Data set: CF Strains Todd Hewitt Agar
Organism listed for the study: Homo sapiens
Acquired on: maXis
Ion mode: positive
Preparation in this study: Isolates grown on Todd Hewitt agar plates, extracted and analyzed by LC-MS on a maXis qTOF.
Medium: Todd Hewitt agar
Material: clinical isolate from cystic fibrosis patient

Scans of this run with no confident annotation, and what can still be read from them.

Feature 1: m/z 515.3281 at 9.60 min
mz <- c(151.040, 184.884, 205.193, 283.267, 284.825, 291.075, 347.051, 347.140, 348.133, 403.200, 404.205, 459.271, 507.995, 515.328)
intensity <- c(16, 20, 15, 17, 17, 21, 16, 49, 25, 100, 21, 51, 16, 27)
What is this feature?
Tentative composition C31H48O4P+. This scan alone may not settle the call. Some main peaks are unassigned, so the spectrum may be mixed.

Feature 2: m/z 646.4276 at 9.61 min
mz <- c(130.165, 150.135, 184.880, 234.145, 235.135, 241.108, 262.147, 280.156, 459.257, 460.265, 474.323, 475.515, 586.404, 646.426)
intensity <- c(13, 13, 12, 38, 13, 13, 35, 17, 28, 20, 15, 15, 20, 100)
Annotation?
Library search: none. Formula: undetermined. Neutral losses: C2H4O2 to 586.404.

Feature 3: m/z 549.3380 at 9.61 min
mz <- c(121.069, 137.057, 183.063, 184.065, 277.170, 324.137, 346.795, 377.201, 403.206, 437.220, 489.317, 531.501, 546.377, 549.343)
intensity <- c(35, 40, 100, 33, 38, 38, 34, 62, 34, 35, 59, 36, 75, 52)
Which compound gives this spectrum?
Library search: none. Formula: undetermined. Neutral losses: C2H4O2 to 489.317.

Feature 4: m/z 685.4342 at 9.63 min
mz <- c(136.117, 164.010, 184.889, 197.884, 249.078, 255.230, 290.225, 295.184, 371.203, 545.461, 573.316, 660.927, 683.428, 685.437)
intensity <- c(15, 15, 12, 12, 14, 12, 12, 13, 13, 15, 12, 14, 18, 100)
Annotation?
The ion is C42H63NaO4P+. Another ion of the same compound would help confirm this.

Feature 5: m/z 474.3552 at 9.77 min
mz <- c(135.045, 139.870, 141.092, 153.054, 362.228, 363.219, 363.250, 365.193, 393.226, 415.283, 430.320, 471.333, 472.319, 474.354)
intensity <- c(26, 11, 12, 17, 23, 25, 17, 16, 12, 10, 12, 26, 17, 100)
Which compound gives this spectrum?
Tentative composition C29H48NO4+. This scan alone may not settle the call.

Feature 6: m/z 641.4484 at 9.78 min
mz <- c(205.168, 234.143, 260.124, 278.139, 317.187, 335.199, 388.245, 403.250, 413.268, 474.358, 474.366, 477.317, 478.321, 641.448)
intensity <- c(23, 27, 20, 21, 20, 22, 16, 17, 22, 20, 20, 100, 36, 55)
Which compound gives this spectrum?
Tentative composition C36H62N2NaO6+. Another ion of the same compound would help confirm this. (p = 0.52).
Peak assignments: 260.124 C13H19NNaO3+ | 278.139 C15H20NO4+ | 474.358 C29H48NO4+ | 641.448 precursor

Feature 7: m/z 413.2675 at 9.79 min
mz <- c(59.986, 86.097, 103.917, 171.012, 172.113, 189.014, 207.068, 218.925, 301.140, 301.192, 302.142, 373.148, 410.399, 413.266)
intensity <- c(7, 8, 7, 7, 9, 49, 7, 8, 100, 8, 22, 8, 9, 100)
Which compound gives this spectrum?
Tentatively Dioctyl Phthalate, CCCCCCCCOC(=O)c1ccccc1C(=O)OCCCCCCCC or a related isomer (C24H38O4, [M+Na]+). Class: Benzene and substituted derivatives. (p = 0.57).
Chance of each structure for C24H38O4 [M+Na]+: Dioctyl Phthalate, CCCCCCCCOC(=O)c1ccccc1C(=O)OCCCCCCCC, p=57% | Diisooctyl phthalate, CC(C)CCCCCOC(=O)c1ccccc1C(=O)OCCCCCC(C)C, p=6% | other, p=37%
Peak assignments: 189.014 C8H6NaO4+ | 301.140 C16H22NaO4+ | 413.266 precursor

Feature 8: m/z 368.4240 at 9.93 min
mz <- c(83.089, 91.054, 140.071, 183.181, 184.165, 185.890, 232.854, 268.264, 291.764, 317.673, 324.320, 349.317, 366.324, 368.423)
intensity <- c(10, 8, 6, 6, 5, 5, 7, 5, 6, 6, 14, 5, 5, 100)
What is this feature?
Tentative composition C25H54N+. This scan alone may not settle the call.

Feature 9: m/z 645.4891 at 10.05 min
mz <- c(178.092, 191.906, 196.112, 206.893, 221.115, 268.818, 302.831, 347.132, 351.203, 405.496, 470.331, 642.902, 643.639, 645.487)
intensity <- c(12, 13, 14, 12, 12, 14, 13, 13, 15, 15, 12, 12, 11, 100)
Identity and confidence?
Tentative composition C34H70NaO9+. Another ion of the same compound would help confirm this. Some main peaks are unassigned, so the spectrum may be mixed.

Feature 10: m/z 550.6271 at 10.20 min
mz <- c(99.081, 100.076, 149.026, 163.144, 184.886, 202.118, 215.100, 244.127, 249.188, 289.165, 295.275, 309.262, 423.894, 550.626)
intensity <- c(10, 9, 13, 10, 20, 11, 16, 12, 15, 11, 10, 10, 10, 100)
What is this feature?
Tentative composition C38H80N+.

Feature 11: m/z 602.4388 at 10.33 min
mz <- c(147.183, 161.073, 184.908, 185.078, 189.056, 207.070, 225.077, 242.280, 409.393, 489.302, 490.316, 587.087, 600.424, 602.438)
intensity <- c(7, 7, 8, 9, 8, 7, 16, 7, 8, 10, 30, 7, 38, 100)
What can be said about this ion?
Tentative composition C34H61NNaO6+. This scan alone may not settle the call.

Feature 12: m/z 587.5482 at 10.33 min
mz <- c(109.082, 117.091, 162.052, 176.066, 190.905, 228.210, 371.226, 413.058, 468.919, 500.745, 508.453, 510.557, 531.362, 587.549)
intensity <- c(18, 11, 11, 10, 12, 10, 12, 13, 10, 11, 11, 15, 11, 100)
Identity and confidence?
Tentative composition C36H72N2NaO2+. Another ion of the same compound would help confirm this.

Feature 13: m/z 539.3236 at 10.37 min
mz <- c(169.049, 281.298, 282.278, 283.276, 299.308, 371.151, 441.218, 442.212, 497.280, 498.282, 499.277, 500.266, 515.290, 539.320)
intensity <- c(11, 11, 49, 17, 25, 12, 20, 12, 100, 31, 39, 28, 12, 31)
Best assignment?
The ion is C31H49NaO4P+. Another ion of the same compound would help confirm this. Some main peaks are unassigned, so the spectrum may be mixed.

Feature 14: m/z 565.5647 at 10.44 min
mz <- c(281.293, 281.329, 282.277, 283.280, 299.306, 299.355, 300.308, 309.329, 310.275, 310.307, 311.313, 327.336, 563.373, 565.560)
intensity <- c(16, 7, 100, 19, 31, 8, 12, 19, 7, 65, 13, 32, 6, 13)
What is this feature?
Tentative composition C36H73N2O2+. This scan alone may not settle the call. (p = 0.79).
Chance of each structure for C36H72N2O2 [M+H]+: N-[2-(hexadecanoylamino)ethyl]octadecanamide, CCCCCCCCCCCCCCCCCC(=O)NCCNC(=O)CCCCCCCCCCCCCCC, p=15% | N-[4-(hexadecanoylamino)butyl]hexadecanamide, CCCCCCCCCCCCCCCC(=O)NCCCCNC(=O)CCCCCCCCCCCCCCC, p=8% | other, p=77%
Peak assignments: 281.293 C18H37N2+ | 282.277 C18H36NO+ | 299.306 C18H39N2O+ | 310.275 C19H36NO2+ | 310.307 C20H40NO+ | 327.336 C20H43N2O+ | 565.560 precursor

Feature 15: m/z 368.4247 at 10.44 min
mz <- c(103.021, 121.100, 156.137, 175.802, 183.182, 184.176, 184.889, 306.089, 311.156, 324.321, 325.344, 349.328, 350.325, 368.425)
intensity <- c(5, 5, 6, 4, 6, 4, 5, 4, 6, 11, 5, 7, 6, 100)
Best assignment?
Tentative composition C25H54N+. This scan alone may not settle the call.

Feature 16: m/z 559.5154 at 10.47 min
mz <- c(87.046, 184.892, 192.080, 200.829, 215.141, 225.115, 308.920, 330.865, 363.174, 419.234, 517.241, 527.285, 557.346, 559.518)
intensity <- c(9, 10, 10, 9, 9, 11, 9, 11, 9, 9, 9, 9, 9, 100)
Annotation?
Tentative composition C34H68N2NaO2+. Another ion of the same compound would help confirm this.

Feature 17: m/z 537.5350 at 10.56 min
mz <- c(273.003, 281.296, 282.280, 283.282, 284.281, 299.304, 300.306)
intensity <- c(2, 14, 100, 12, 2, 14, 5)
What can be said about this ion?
Likely formula C34H68N2O2 ([M+H]+, ion C34H69N2O2+). This scan alone may not settle the call. (p = 0.77).
Chance of each structure for C34H68N2O2 [M+H]+: N-[2-(hexadecanoylamino)ethyl]hexadecanamide, CCCCCCCCCCCCCCCC(=O)NCCNC(=O)CCCCCCCCCCCCCCC, p=28% | 2-hexyl-N-[2-(2-hexyldecanoylamino)ethyl]decanamide, CCCCCCCCC(CCCCCC)C(=O)NCCNC(=O)C(CCCCCC)CCCCCCCC, p=3% | other, p=69%
Peak assignments: 281.296 C18H37N2+ | 282.280 C18H36NO+ | 299.304 C18H39N2O+

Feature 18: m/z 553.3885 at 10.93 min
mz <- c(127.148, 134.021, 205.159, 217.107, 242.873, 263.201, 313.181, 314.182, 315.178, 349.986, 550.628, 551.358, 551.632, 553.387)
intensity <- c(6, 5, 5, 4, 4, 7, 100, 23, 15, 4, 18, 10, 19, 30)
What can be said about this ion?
Tentative composition C30H58NaO5S+. (p = 0.59).
Chance of each structure for C30H58O5S [M+Na]+: Didodecyl 3,3'-sulphinylbispropionate, CCCCCCCCCCCCOC(=O)CC[S+]([O-])CCC(=O)OCCCCCCCCCCCC, p=48% | other, p=52%
Peak assignments: 127.148 C9H19+ | 205.159 C14H21O+ | 217.107 C10H17O5+ | 553.387 precursor

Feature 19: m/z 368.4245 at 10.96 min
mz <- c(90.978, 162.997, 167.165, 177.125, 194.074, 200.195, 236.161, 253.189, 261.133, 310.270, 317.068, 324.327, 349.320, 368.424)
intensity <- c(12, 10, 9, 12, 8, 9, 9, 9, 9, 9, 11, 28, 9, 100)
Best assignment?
Tentative composition C25H54N+.

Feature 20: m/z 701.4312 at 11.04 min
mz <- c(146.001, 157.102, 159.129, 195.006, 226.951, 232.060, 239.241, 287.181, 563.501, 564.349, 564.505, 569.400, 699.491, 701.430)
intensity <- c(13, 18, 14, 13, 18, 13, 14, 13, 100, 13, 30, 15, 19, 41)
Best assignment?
Tentative composition C40H61O10+. This scan alone may not settle the call. Some main peaks are unassigned, so the spectrum may be mixed.

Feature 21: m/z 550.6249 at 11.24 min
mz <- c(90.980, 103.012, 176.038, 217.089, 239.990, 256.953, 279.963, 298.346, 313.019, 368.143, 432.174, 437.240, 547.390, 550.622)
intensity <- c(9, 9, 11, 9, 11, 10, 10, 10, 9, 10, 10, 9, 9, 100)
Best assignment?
Tentative composition C38H80N+. This scan alone may not settle the call.

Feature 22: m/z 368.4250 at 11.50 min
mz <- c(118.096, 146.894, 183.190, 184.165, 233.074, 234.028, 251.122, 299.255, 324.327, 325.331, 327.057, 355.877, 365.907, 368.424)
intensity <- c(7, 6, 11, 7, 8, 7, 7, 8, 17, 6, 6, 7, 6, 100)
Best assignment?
Tentative composition C25H54N+. This scan alone may not settle the call.

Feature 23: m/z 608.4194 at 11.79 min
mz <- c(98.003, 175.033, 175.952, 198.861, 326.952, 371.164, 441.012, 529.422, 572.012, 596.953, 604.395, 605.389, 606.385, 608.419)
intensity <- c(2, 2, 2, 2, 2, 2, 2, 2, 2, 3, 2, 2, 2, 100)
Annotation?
Tentative composition C38H55N3NaO2+. Another ion of the same compound would help confirm this.

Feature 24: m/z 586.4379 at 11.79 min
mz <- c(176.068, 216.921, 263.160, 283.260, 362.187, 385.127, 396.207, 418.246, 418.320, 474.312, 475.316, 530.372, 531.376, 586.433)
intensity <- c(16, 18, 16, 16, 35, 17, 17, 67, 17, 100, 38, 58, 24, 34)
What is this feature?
Tentative composition C38H56N3O2+. This scan alone may not settle the call. (p = 0.71).
Peak assignments: 362.187 C22H24N3O2+ | 418.246 C26H32N3O2+ | 418.320 C28H40N3+ | 474.312 C30H40N3O2+ | 530.372 C34H48N3O2+ (loss of C4H8) | 586.433 precursor

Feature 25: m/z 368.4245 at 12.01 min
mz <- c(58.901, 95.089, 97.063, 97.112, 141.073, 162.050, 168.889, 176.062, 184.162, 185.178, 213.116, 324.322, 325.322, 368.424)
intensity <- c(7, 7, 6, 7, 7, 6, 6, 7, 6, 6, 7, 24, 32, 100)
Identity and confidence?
Tentative composition C25H54N+. This scan alone may not settle the call.

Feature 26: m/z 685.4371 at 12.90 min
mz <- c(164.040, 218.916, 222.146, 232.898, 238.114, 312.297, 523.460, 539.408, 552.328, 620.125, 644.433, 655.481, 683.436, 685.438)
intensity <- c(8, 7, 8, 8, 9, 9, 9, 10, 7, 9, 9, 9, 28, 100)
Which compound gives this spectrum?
Tentative composition C42H63NaO4P+. Another ion of the same compound would help confirm this.

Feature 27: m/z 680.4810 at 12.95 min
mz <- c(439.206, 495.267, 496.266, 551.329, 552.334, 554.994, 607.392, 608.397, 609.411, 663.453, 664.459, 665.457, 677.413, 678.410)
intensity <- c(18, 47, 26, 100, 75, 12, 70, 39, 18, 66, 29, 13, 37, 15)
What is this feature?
Likely Tris(2,4-di-tert-butylphenyl)phosphate, CC(C)(C)c1ccc(OP(=O)(Oc2ccc(C(C)(C)C)cc2C(C)(C)C)Oc2ccc(C(C)(C)C)cc2C(C)(C)C)c(C(C)(C)C)c1 (C42H63O4P, [M+NH4]+). (p = 0.81).
Chance of each structure for C42H63O4P [M+NH4]+: Tris(2,4-di-tert-butylphenyl)phosphate, CC(C)(C)c1ccc(OP(=O)(Oc2ccc(C(C)(C)C)cc2C(C)(C)C)Oc2ccc(C(C)(C)C)cc2C(C)(C)C)c(C(C)(C)C)c1, p=81% | other, p=19%
Peak assignments: 495.267 C30H40O4P+ | 551.329 C34H48O4P+ | 607.392 C38H56O4P+ (loss of C4H11N) | 663.453 C42H64O4P+ (loss of NH3)

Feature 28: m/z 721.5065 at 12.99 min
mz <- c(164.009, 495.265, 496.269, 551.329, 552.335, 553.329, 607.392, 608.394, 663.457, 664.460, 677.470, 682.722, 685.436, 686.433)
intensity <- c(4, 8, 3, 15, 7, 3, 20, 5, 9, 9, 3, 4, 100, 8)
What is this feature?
Tentative composition C44H70N2O4P+. Another ion of the same compound would help confirm this. Some main peaks are unassigned, so the spectrum may be mixed.

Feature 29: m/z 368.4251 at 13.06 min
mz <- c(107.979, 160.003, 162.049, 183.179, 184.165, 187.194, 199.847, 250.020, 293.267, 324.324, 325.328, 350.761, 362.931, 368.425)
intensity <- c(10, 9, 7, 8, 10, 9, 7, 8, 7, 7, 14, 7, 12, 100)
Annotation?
Tentative composition C25H54N+. This scan alone may not settle the call.

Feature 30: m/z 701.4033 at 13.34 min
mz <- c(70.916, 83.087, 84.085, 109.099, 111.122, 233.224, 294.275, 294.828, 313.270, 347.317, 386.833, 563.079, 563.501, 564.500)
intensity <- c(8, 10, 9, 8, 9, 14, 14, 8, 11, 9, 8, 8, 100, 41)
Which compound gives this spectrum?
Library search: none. Formula: undetermined.
